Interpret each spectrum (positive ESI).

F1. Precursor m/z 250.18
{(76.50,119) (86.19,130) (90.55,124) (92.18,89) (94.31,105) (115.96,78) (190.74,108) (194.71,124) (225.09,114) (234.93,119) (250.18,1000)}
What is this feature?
Ion formula probably C13H25NNaO2+. This ion alone may not settle the call. Eluted at 4.9 min.

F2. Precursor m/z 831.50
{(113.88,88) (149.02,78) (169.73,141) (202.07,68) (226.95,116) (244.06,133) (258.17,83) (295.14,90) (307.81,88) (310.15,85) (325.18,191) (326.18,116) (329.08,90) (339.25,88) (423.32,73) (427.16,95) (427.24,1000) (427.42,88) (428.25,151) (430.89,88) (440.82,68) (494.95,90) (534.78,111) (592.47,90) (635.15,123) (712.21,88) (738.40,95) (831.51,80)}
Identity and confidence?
Ion formula probably C48H72NaO10+. This spectrum alone may not be enough to confirm it. Confidence 0.59. Eluted at 6.3 min.

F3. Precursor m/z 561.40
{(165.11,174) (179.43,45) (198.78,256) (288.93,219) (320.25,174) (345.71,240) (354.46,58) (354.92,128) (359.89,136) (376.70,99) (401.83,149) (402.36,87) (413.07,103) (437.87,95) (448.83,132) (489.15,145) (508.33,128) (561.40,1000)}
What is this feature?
Ion formula probably C28H58NaO9+. This ion alone may not settle the call. Eluted at 7.0 min.

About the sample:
Source given for the study: Homo sapiens
Mass spectrometer: maXis
Title: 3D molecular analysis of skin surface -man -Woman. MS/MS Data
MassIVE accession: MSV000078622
